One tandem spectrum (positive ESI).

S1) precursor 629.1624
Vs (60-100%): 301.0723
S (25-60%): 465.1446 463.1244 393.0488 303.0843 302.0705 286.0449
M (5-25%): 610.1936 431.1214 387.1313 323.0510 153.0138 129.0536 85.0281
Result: Fragments with one fitting formula: 85.0281 C4H5O2+. Retention time: 2.8 min.

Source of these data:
Organism: Citrus sinensis
Mass spectrometer: maXis 4G
Study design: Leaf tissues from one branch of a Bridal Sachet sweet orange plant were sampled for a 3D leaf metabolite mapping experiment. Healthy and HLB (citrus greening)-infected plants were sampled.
Run details: extract: ethanol (100%); material: leaf
Study: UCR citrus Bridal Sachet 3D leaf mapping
